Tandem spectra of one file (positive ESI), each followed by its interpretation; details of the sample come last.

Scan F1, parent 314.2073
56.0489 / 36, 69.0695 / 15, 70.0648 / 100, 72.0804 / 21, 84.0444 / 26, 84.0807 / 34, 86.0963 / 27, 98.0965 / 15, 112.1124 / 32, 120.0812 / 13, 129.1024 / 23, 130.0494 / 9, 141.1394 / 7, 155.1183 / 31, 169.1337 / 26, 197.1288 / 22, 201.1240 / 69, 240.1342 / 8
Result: Tentative composition C15H28N3O4+. Estimated probability 0.81. It comes off at 7.3 min.
Assigned peaks: 56.0489 C3H6N+ | 69.0695 C5H9+ | 70.0648 C4H8N+ | 72.0804 C4H10N+ | 84.0444 C4H6NO+ | 84.0807 C5H10N+ | 86.0963 C5H12N+ | 98.0965 C6H12N+ | 112.1124 C7H14N+ | 120.0812 C8H10N+ | 129.1024 C6H13N2O+ | 130.0494 C5H8NO3+ | 141.1394 C8H17N2+ | 155.1183 C8H15N2O+ | 169.1337 C9H17N2O+ | 197.1288 C10H17N2O2+ | 201.1240 C9H17N2O3+ | 240.1342 C11H18N3O3+ (loss of C4H10O)

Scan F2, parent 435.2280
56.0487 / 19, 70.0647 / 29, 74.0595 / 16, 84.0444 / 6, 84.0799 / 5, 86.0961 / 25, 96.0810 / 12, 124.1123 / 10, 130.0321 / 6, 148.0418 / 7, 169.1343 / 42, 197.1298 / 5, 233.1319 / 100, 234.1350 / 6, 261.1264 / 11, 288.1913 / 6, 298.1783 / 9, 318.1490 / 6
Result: Likely formula C18H34N4O6S ([M+H]+, ion C18H35N4O6S+). Estimated probability 0.71. It comes off at 7.3 min.
Assigned peaks: 56.0487 C3H6N+ | 70.0647 C4H8N+ | 74.0595 C3H8NO+ | 84.0444 C4H6NO+ | 86.0961 C5H12N+ | 96.0810 C6H10N+ | 124.1123 C8H14N+ | 130.0321 C5H8NOS+ | 169.1343 C9H17N2O+ | 197.1298 C10H17N2O2+ | 261.1264 C11H21N2O3S+ | 288.1913 C13H26N3O4+ | 318.1490 C13H24N3O4S+

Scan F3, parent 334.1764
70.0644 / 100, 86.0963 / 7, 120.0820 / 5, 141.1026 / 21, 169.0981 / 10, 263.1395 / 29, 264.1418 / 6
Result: [M+H]+ of C17H23N3O4; probably Ala-Pro-Phe, CC(N)C(=O)N1CCCC1C(=O)NC(Cc1ccccc1)C(=O)O or a near isomer. Likely class: Polypeptides. Estimated probability 0.74. It comes off at 7.3 min.
Assigned peaks: 70.0644 C4H8N+ | 86.0963 C5H12N+ | 141.1026 C7H13N2O+ | 169.0981 C8H13N2O2+ | 263.1395 C14H19N2O3+ (loss of C3H5NO)
Structure candidates for C17H23N3O4 [M+H]+, most likely first: Ala-Pro-Phe, CC(N)C(=O)N1CCCC1C(=O)NC(Cc1ccccc1)C(=O)O, p=0.74 | none of these, p=0.26

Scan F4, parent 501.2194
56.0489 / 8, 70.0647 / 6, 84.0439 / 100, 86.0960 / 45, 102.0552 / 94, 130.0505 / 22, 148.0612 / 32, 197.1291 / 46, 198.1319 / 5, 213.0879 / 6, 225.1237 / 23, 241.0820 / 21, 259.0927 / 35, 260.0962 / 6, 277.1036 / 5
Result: Likely formula C21H32N4O10 ([M+H]+, ion C21H33N4O10+). Estimated probability 0.87. It comes off at 7.3 min.
Assigned peaks: 56.0489 C3H6N+ | 70.0647 C4H8N+ | 84.0439 C4H6NO+ | 86.0960 C5H12N+ | 102.0552 C4H8NO2+ | 130.0505 C5H8NO3+ | 148.0612 C5H10NO4+ | 197.1291 C10H17N2O2+ | 213.0879 C9H13N2O4+ | 225.1237 C11H17N2O3+ | 241.0820 C10H13N2O5+ | 259.0927 C10H15N2O6+ | 277.1036 C10H17N2O7+
Structure candidates for C21H32N4O10 [M+H]+, most likely first: CC(C)CC(NC(=O)C1CCC(=O)N1)C(=O)NC(CCC(=O)O)C(=O)NC(CCC(=O)O)C(=O)O (in silico), p=0.13 | CCC(C)C(NC(=O)C1CCC(=O)N1)C(=O)NC(CCC(=O)O)C(=O)NC(CCC(=O)O)C(=O)O (in silico), p=0.05 | none of these, p=0.82

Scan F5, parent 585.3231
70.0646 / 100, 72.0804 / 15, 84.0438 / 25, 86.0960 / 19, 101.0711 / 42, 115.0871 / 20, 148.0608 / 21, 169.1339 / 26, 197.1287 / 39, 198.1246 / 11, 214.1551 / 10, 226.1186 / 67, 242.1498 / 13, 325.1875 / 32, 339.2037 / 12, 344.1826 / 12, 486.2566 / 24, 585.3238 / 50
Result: [M+H]+ of C26H44N6O9; a weak lead is CC(C)CC(NC(=O)C(CCC(N)=O)NC(=O)C1CCCN1C(=O)C(N)C(C)C)C(=O)NC(CCC(=O)O)C(=O)O or something close to it. Likely class: Polypeptides. Estimated probability 0.52. It comes off at 7.4 min.
Assigned peaks: 70.0646 C4H8N+ | 72.0804 C4H10N+ | 84.0438 C4H6NO+ | 86.0960 C5H12N+ | 101.0711 C4H9N2O+ | 115.0871 C5H11N2O+ | 148.0608 C5H10NO4+ | 169.1339 C9H17N2O+ | 197.1287 C10H17N2O2+ | 198.1246 C9H16N3O2+ | 214.1551 C10H20N3O2+ | 226.1186 C10H16N3O3+ | 242.1498 C11H20N3O3+ | 339.2037 C16H27N4O4+ | 344.1826 C15H26N3O6+ | 486.2566 C21H36N5O8+ (loss of C5H9NO) | 585.3238 C26H45N6O9+ (precursor)
Structure candidates for C26H44N6O9 [M+H]+, most likely first: CC(C)CC(NC(=O)C(CCC(N)=O)NC(=O)C1CCCN1C(=O)C(N)C(C)C)C(=O)NC(CCC(=O)O)C(=O)O, p=0.36 | none of these, p=0.64

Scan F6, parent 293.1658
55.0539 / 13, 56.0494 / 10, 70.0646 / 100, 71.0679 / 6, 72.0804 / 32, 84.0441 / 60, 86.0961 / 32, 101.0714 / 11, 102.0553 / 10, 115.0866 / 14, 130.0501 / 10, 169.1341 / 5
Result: Small ions: 169.1341 C9H17N2O+, 130.0501 C5H8NO3+, 115.0866 C5H11N2O+, 102.0553 C4H8NO2+, 101.0714 C4H9N2O+, 86.0961 C5H12N+, 84.0441 C4H6NO+, 72.0804 C4H10N+, 70.0646 C4H8N+, 56.0494 C3H6N+, 55.0539 C4H7+. Possible markers: 86.0961 (leucine or isoleucine immonium), 84.0441 (glutamate or glutamine fragment), 70.0646 (proline immonium). Formula candidates: C19H21N2O+ 0.33. It comes off at 7.4 min.

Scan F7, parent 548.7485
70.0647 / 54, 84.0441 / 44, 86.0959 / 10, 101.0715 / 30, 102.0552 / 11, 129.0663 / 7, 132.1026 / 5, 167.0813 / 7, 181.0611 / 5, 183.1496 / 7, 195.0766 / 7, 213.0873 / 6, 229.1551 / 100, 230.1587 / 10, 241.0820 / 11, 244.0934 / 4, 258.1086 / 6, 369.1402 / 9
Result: Small ions: 129.0663 C5H9N2O2+, 102.0552 C4H8NO2+, 101.0715 C4H9N2O+, 86.0959 C5H12N+, 84.0441 C4H6NO+, 70.0647 C4H8N+. Possible markers: 84.0441 (glutamate or glutamine fragment), 70.0647 (proline immonium). It comes off at 7.4 min.

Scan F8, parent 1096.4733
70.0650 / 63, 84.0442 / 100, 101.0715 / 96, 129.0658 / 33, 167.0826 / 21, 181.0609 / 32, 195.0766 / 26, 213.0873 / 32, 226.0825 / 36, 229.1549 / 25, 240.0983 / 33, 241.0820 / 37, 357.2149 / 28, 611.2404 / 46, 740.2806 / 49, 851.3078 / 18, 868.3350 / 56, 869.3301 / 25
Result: Small ions: 129.0658 C5H9N2O2+, 101.0715 C4H9N2O+, 84.0442 C4H6NO+, 70.0650 C4H8N+. Possible markers: 84.0442 (glutamate or glutamine fragment), 70.0650 (proline immonium). It comes off at 7.4 min.

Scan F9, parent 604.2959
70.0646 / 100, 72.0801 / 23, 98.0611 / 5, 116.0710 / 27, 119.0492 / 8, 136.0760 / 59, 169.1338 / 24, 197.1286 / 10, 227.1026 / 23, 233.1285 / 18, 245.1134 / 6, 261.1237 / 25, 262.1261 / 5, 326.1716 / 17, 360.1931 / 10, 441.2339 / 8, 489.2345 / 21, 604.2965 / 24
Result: [M+H]+ of C29H41N5O9; probably beta-casochemotide-1, CC(C)C(NC(=O)C1CCCN1C(=O)C(N)Cc1ccc(O)cc1)C(=O)NC(CCC(=O)O)C(=O)N1CCCC1C(=O)O or a near isomer. Likely class: Polypeptides. Estimated probability 0.76. It comes off at 7.4 min.
Assigned peaks: 70.0646 C4H8N+ | 72.0801 C4H10N+ | 98.0611 C5H8NO+ | 116.0710 C5H10NO2+ | 119.0492 C8H7O+ | 136.0760 C8H10NO+ | 169.1338 C9H17N2O+ | 197.1286 C10H17N2O2+ | 227.1026 C10H15N2O4+ | 233.1285 C13H17N2O2+ | 245.1134 C10H17N2O5+ | 261.1237 C14H17N2O3+ | 326.1716 C15H24N3O5+ | 360.1931 C19H26N3O4+ | 441.2339 C20H33N4O7+ | 489.2345 C24H33N4O7+ | 604.2965 C29H42N5O9+ (precursor)
Structure candidates for C29H41N5O9 [M+H]+, most likely first: beta-casochemotide-1, CC(C)C(NC(=O)C1CCCN1C(=O)C(N)Cc1ccc(O)cc1)C(=O)NC(CCC(=O)O)C(=O)N1CCCC1C(=O)O, p=0.76 | none of these, p=0.24

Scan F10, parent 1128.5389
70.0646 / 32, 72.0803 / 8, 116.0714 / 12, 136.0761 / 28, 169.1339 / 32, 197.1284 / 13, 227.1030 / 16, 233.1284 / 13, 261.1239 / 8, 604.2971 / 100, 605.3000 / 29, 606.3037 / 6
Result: Small ions: 169.1339 C9H17N2O+, 136.0761 C8H10NO+, 116.0714 C5H10NO2+, 72.0803 C4H10N+, 70.0646 C4H8N+. Possible markers: 136.0761 (tyrosine immonium), 70.0646 (proline immonium). It comes off at 7.5 min.

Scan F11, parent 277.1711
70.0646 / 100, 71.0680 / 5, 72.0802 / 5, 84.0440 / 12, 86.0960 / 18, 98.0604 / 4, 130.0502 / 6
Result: Small ions: 86.0960 C5H12N+, 72.0802 C4H10N+, 70.0646 C4H8N+. Possible markers: 86.0960 (leucine or isoleucine immonium), 70.0646 (proline immonium). Formula candidates: C19H21N2+ 0.37. It comes off at 7.5 min.

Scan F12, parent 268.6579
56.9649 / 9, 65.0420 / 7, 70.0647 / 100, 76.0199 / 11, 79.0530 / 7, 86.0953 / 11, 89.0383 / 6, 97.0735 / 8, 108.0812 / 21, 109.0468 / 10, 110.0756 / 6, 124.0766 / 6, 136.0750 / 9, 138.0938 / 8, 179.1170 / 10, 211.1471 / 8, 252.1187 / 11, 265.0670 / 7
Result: Not annotated. It comes off at 7.5 min.

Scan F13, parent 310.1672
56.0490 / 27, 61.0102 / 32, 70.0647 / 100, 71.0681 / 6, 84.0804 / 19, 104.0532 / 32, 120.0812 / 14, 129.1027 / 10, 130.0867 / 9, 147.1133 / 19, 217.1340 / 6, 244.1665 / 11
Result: Small ions: 130.0867 C6H12NO2+, 129.1027 C6H13N2O+, 120.0812 C8H10N+, 84.0804 C5H10N+, 70.0647 C4H8N+, 56.0490 C3H6N+. Possible markers: 84.0804 (lysine or pipecolate immonium), 70.0647 (proline immonium). Formula candidates: C13H28NO5S+ 0.32. It comes off at 7.5 min.

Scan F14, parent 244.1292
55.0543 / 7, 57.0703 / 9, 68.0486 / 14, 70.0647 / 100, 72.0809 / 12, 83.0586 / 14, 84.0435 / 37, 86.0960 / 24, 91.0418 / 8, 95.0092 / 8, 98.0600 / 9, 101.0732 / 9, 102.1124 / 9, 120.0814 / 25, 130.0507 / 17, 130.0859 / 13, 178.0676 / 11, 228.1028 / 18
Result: Likely formula C10H17N3O4 ([M+H]+, ion C10H18N3O4+). Likely class: Carboxylic acids and derivatives. This scan alone may not settle the call. Estimated probability 0.72. It comes off at 7.5 min.
Assigned peaks: 55.0543 C4H7+ | 57.0703 C4H9+ | 68.0486 C4H6N+ | 70.0647 C4H8N+ | 72.0809 C4H10N+ | 84.0435 C4H6NO+ | 86.0960 C5H12N+ | 98.0600 C5H8NO+ | 120.0814 C8H10N+ | 130.0507 C5H8NO3+ | 130.0859 C6H12NO2+
Structure candidates for C10H17N3O4 [M+H]+, most likely first: Pro-Gln, NC(=O)CCC(NC(=O)C1CCCN1)C(=O)O, p=0.07 | Prolyl-Gamma-glutamate, NC(CCC(=O)NC(=O)C1CCCN1)C(=O)O, p=0.04 | none of these, p=0.89

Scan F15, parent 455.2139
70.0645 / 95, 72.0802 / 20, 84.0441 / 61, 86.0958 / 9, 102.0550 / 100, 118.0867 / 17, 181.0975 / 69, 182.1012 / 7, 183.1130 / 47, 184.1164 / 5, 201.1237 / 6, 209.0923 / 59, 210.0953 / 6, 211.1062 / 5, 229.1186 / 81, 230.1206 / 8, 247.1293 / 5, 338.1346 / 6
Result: Likely formula C20H30N4O8 ([M+H]+, ion C20H31N4O8+). Likely class: Polypeptides. Estimated probability 0.87. It comes off at 7.5 min.
Assigned peaks: 70.0645 C4H8N+ | 72.0802 C4H10N+ | 84.0441 C4H6NO+ | 86.0958 C5H12N+ | 102.0550 C4H8NO2+ | 118.0867 C5H12NO2+ | 181.0975 C9H13N2O2+ | 183.1130 C9H15N2O2+ | 201.1237 C9H17N2O3+ | 209.0923 C10H13N2O3+ | 229.1186 C10H17N2O4+ | 247.1293 C10H19N2O5+ | 338.1346 C15H20N3O6+
Structure candidates for C20H32N4O9 [M+H-H2O]+, most likely first: CC(C)C(NC(=O)C(CCC(=O)O)NC(=O)C1CCCN1C(=O)C(N)CCC(=O)O)C(=O)O (in silico), p=0.10 | none of these, p=0.90

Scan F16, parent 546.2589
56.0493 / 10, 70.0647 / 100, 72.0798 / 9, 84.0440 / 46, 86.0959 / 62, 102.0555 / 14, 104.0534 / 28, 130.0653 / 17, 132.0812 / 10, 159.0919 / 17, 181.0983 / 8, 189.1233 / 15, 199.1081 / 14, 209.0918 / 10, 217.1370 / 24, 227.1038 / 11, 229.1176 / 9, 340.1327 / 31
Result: Likely formula C23H39N5O8S ([M+H]+, ion C23H40N5O8S+). Estimated probability 0.71. It comes off at 7.5 min.
Assigned peaks: 56.0493 C3H6N+ | 70.0647 C4H8N+ | 84.0440 C4H6NO+ | 86.0959 C5H12N+ | 102.0555 C4H8NO2+ | 104.0534 C4H10NS+ | 130.0653 C9H8N+ | 132.0812 C9H10N+ | 159.0919 C10H11N2+ | 181.0983 C9H13N2O2+ | 189.1233 C8H17N2O3+ | 199.1081 C9H15N2O3+ | 209.0918 C10H13N2O3+ | 217.1370 C10H21N2OS+ | 227.1038 C10H15N2O4+ | 340.1327 C15H22N3O4S+

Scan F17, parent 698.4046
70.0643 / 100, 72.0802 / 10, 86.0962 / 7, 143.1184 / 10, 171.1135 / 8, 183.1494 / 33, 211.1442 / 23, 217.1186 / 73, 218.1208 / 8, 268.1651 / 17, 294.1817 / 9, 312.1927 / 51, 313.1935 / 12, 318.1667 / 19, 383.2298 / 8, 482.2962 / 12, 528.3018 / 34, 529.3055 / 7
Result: Likely formula C32H55N7O10 ([M+H]+, ion C32H56N7O10+). Estimated probability 0.82. It comes off at 7.5 min.
Assigned peaks: 70.0643 C4H8N+ | 72.0802 C4H10N+ | 86.0962 C5H12N+ | 143.1184 C7H15N2O+ | 171.1135 C8H15N2O2+ | 183.1494 C10H19N2O+ | 211.1442 C11H19N2O2+ | 217.1186 C9H17N2O4+ | 268.1651 C13H22N3O3+ | 294.1817 C15H24N3O3+

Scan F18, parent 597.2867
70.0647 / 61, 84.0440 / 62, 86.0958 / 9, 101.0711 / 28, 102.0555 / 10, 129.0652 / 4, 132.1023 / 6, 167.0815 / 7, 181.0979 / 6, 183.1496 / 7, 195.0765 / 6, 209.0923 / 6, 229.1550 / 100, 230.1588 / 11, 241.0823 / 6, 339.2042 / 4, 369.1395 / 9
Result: Likely formula C26H40N6O10 ([M+H]+, ion C26H41N6O10+). Estimated probability 0.81. It comes off at 7.5 min.
Assigned peaks: 70.0647 C4H8N+ | 84.0440 C4H6NO+ | 86.0958 C5H12N+ | 101.0711 C4H9N2O+ | 102.0555 C4H8NO2+ | 129.0652 C5H9N2O2+ | 132.1023 C6H14NO2+ | 167.0815 C8H11N2O2+ | 181.0979 C9H13N2O2+ | 183.1496 C10H19N2O+ | 195.0765 C9H11N2O3+ | 209.0923 C10H13N2O3+ | 229.1550 C11H21N2O3+ | 241.0823 C10H13N2O5+ | 339.2042 C16H27N4O4+ | 369.1395 C15H21N4O7+

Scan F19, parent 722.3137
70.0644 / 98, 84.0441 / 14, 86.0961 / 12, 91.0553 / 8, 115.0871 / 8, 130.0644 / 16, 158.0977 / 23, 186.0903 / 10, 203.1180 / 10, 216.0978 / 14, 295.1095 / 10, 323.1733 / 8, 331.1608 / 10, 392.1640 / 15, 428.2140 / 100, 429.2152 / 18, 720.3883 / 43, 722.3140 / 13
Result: Small ions: 115.0871 C5H11N2O+, 86.0961 C5H12N+, 84.0441 C4H6NO+. It comes off at 7.5 min.

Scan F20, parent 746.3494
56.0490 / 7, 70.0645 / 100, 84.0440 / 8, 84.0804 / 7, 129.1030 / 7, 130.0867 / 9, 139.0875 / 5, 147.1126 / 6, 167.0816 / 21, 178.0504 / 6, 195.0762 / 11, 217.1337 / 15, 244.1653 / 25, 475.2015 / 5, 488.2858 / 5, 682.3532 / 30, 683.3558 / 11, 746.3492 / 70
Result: Small ions: 147.1126 C6H15N2O2+, 130.0867 C6H12NO2+, 129.1030 C6H13N2O+, 84.0804 C5H10N+, 84.0440 C4H6NO+, 70.0645 C4H8N+, 56.0490 C3H6N+. Possible markers: 70.0645 (proline immonium). Formula candidates: C37H52N3O13+ 0.18. It comes off at 7.6 min.

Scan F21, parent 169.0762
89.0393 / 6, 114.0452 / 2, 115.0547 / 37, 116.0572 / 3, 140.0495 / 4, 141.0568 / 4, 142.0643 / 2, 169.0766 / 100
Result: [M+H]+ of C11H8N2; best candidate, uncertain: Norharman, c1ccc2c(c1)[nH]c1cnccc12. Likely class: Indoles and derivatives. Estimated probability 0.59. It comes off at 7.6 min.
Assigned peaks: 89.0393 C7H5+ (loss of C4H4N2) | 115.0547 C9H7+ (loss of C2H2N2) | 140.0495 C10H6N+ (loss of CH3N) | 169.0766 C11H9N2+ (precursor)
Structure candidates for C11H8N2 [M+H]+, most likely first: Norharman, c1ccc2c(c1)[nH]c1cnccc12, p=0.59 | 5-Carboline, c1ccc2c(c1)[nH]c1ccncc12, p=0.05 | none of these, p=0.36

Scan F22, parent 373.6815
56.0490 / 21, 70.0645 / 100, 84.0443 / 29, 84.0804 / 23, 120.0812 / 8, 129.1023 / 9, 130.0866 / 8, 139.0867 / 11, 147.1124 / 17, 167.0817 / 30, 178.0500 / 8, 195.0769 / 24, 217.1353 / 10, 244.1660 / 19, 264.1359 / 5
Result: Small ions: 147.1124 C6H15N2O2+, 130.0866 C6H12NO2+, 120.0812 C8H10N+, 84.0804 C5H10N+, 84.0443 C4H6NO+, 70.0645 C4H8N+, 56.0490 C3H6N+. Possible markers: 84.0804 (lysine or pipecolate immonium), 84.0443 (glutamate or glutamine fragment), 70.0645 (proline immonium). It comes off at 7.6 min.

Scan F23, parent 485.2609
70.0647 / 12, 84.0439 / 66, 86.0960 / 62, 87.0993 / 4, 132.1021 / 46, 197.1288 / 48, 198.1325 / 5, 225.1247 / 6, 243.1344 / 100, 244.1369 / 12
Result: Tentative composition C22H37N4O8+. Likely class: Carboxylic acids and derivatives. Estimated probability 0.90. It comes off at 7.6 min.
Assigned peaks: 70.0647 C4H8N+ | 84.0439 C4H6NO+ | 86.0960 C5H12N+ | 132.1021 C6H14NO2+ | 197.1288 C10H17N2O2+ | 225.1247 C11H17N2O3+ | 243.1344 C11H19N2O4+

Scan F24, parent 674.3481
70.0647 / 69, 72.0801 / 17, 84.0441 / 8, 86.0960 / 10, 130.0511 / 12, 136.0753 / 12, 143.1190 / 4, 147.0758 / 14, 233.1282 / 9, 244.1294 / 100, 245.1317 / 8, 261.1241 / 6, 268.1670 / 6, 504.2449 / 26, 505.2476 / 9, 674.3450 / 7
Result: Likely formula C30H49N7O9 ([M+Na]+, ion C30H49N7NaO9+). Another ion of the same compound would help confirm this. Estimated probability 0.78. It comes off at 7.6 min.
Assigned peaks: 70.0647 C4H8N+ | 72.0801 C4H10N+ | 84.0441 C4H6NO+ | 86.0960 C5H12N+ | 130.0511 C6H7N2Na+• | 136.0753 C8H10NO+ | 143.1190 C7H15N2O+ | 147.0758 C5H11N2O3+ | 233.1282 C13H17N2O2+ | 261.1241 C14H17N2O3+ | 674.3450 C30H49N7NaO9+ (precursor)

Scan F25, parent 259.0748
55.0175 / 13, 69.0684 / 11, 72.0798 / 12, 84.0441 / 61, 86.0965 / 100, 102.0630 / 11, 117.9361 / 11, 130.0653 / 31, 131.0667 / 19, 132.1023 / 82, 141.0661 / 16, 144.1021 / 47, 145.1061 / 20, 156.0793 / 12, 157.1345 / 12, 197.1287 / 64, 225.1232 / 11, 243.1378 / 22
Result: Tentative composition C10H15N2O4S+. Estimated probability 0.60. It comes off at 7.6 min.
Assigned peaks: 55.0175 C3H3O+ | 84.0441 C4H6NO+ | 86.0965 C5H12N+ | 130.0653 C9H8N+ | 141.0661 C6H9N2O2+ | 144.1021 C7H14NO2+

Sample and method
Organism: Pseudomonas aeruginosa
Instrument: timsTOF Pro
Preparation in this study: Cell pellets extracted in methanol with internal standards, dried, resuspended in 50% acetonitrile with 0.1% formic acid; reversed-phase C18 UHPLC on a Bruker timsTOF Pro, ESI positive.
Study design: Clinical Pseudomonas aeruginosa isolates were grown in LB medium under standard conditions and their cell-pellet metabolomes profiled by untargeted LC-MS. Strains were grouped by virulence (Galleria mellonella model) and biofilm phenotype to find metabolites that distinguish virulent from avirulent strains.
Sample: strain: isolate F1864; time: grown to OD600 about 2; medium: LB medium; method: reversed-phase C18 LC-MS, ESI positive, timsTOF Pro; material: bacterial cell pellet; extract: methanol
Title: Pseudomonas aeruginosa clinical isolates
Tags: Pseudomonas aeruginosa
Accession: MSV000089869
